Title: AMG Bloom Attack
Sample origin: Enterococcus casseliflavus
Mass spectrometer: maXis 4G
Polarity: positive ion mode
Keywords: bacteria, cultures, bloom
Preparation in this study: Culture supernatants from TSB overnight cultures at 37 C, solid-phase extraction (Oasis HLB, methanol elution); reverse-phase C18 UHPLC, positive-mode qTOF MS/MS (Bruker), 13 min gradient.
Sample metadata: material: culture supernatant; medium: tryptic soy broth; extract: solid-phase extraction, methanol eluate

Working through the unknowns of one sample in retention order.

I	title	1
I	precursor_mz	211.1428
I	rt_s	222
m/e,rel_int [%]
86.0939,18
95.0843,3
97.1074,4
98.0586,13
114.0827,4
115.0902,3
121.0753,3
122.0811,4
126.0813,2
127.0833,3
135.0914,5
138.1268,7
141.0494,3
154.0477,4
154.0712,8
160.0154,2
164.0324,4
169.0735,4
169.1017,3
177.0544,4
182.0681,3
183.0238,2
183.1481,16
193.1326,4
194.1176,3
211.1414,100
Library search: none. No formula scored well. Mass differences fit NH3 to 194.1176, H2O to 193.1326, CO to 183.1481.

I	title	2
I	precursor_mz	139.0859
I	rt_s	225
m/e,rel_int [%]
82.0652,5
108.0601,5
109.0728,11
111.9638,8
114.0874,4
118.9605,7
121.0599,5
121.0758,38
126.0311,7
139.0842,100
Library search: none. Tentative formulas, best first: C7H11N2O+, score 0.62. The first would be C7H10N2O as [M+H]+. If C7H11N2O+: peaks explained: 121.0758 C7H9N2+, 82.0652 C5H8N+. Mass differences fit H2O to 121.0758.

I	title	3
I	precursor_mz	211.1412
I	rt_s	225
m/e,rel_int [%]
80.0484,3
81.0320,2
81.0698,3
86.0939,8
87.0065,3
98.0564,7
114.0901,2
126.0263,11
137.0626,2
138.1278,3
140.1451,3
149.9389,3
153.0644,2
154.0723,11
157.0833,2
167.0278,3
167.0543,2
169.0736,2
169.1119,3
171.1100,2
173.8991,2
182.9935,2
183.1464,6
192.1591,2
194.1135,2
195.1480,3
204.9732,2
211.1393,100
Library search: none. No formula scored well. Mass differences fit NH3 to 194.1135, CO to 183.1464.

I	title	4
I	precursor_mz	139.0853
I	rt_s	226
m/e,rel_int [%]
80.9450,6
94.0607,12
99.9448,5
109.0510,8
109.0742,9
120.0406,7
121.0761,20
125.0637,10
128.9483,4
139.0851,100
The ion is C7H11N2O+. A better scan would help confirm this.

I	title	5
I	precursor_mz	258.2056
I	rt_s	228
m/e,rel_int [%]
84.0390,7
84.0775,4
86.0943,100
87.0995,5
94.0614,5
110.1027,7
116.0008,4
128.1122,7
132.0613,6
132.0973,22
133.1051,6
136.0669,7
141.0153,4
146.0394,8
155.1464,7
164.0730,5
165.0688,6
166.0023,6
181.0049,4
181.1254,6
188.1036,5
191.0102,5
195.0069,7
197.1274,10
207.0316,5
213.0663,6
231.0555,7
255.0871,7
The ion is C14H28NO3+. Some main peaks are unassigned, so the spectrum may be mixed.

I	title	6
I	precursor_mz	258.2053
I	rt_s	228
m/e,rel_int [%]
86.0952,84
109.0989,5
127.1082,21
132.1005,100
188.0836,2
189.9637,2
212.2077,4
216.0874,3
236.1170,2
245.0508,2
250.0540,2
Likely formula C14H27NO3 ([M+H]+, ion C14H28NO3+). Likely class: Carboxylic acids and derivatives. A better scan would help confirm this.
Fragment ions: 132.1005 = C6H14NO2+; 86.0952 = C5H12N+
Possible structures for C14H27NO3 [M+H]+ (probability): Leu-C8:0, CCCCCCCC(=O)NC(CC(C)C)C(=O)O, p=12%; 2-(3,5-dimethylhexanoylamino)hexanoic acid, CCCCC(NC(=O)CC(C)CC(C)C)C(=O)O, p=4%; other, p=84%

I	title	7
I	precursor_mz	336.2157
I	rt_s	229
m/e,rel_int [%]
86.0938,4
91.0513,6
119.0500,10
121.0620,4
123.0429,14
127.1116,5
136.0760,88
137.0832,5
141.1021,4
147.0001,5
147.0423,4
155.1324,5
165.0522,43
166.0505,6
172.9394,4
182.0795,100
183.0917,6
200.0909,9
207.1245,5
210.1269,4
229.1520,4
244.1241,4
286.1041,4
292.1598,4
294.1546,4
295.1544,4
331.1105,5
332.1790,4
Likely C10:0 N-Acyl Tyrosine, CCCCCCCCCC(=O)NC(Cc1ccc(O)cc1)C(=O)O (C19H29NO4, [M+H]+). Likely class: Carboxylic acids and derivatives.
Fragment ions: 200.0909 = C9H14NO4+; 182.0795 = C9H12NO3+ (piece *NC(Cc1ccc(O)cc1)C(=O)O); 166.0505 = C8H8NO3+; 136.0760 = C8H10NO+ tyrosine immonium; 127.1116 = C8H15O+; 123.0429 = C7H7O2+; 119.0500 = C8H7O+
Possible structures for C19H29NO4 [M+H]+ (probability): C10:0 N-Acyl Tyrosine, CCCCCCCCCC(=O)NC(Cc1ccc(O)cc1)C(=O)O, p=73%; other, p=27%

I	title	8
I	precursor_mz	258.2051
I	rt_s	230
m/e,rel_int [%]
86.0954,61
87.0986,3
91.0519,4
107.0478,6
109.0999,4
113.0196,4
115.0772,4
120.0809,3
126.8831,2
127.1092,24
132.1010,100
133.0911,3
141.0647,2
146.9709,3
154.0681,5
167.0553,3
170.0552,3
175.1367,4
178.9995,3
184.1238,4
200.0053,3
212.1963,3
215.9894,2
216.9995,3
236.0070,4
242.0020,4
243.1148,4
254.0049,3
[M+H]+ of C14H27NO3; a weak lead is Leu-C8:0, CCCCCCCC(=O)NC(CC(C)C)C(=O)O or something close to it. Likely class: Carboxylic acids and derivatives. A better scan would help confirm this.
Fragment ions: 132.1010 = C6H14NO2+; 109.0999 = C8H13+; 107.0478 = C7H7O+; 86.0954 = C5H12N+
Possible structures for C14H27NO3 [M+H]+ (probability): Leu-C8:0, CCCCCCCC(=O)NC(CC(C)C)C(=O)O, p=28%; other, p=72%

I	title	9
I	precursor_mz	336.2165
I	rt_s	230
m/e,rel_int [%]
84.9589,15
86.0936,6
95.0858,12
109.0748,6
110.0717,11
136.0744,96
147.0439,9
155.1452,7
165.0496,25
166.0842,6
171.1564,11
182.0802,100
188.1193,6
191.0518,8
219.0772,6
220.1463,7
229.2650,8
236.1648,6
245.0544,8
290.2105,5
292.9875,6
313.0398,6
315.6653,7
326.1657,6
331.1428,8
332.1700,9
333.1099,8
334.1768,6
Likely C10:0 N-Acyl Tyrosine, CCCCCCCCCC(=O)NC(Cc1ccc(O)cc1)C(=O)O or a close isomer (C19H29NO4, [M+H]+). Likely class: Carboxylic acids and derivatives.
Fragment ions: 290.2105 = C18H28NO2+ loss of CH2O2; 236.1648 = C14H22NO2+; 182.0802 = C9H12NO3+; 147.0439 = C9H7O2+; 136.0744 = C8H10NO+; 95.0858 = C7H11+
Possible structures for C19H29NO4 [M+H]+ (probability): C10:0 N-Acyl Tyrosine, CCCCCCCCCC(=O)NC(Cc1ccc(O)cc1)C(=O)O, p=43%; other, p=57%

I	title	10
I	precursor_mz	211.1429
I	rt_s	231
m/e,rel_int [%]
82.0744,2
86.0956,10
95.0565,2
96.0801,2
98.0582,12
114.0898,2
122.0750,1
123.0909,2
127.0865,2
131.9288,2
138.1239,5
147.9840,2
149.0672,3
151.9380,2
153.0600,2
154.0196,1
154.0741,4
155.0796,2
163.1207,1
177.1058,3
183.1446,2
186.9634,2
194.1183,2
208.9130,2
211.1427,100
The ion is C11H19N2O2+.

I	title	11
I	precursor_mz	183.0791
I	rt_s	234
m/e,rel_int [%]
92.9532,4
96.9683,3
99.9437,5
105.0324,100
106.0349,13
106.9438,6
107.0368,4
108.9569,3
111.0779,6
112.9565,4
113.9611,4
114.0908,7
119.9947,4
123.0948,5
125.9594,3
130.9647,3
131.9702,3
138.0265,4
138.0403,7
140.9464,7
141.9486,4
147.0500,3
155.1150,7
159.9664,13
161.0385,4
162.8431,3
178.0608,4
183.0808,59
Tentatively Benzophenone, O=C(c1ccccc1)c1ccccc1 (C13H10O, [M+H]+). A better scan would help confirm this.
Fragment ions: 183.0808 = C13H11O+ precursor; 105.0324 = C7H5O+ loss of C6H6
Possible structures for C13H10O [M+H]+ (probability): Benzophenone, O=C(c1ccccc1)c1ccccc1, p=53%; other, p=47%

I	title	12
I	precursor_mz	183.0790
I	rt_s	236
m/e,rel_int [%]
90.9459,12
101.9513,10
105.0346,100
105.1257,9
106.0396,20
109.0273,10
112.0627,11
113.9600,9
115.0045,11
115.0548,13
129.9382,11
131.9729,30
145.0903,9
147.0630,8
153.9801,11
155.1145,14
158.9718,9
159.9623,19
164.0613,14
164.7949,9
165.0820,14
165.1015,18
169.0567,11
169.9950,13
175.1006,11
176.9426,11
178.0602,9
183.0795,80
The ion is C13H11O+. A better scan would help confirm this.

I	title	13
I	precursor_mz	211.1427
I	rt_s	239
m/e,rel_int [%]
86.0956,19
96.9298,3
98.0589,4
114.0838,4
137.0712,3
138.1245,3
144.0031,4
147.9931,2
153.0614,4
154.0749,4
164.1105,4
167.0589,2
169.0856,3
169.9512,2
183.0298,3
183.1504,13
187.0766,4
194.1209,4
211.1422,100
The ion is C11H19N2O2+.

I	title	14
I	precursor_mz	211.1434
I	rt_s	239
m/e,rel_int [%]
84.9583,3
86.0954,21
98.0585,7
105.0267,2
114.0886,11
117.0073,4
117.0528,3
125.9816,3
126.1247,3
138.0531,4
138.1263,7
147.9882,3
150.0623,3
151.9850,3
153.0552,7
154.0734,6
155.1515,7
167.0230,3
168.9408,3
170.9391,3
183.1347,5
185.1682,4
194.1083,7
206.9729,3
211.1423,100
[M+H]+ of C11H18N2O2; a weak lead is Cyclo(proline-leucine), CC(C)CC1NC(=O)C2CCCN2C1=O or something close to it.

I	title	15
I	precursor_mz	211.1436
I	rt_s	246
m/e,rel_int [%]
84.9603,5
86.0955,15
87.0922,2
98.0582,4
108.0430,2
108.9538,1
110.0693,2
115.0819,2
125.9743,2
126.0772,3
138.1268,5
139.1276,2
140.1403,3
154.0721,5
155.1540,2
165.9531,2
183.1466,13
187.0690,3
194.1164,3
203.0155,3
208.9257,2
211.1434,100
[M+H]+ of C11H18N2O2; a weak lead is Cyclo(proline-leucine), CC(C)CC1NC(=O)C2CCCN2C1=O or something close to it.
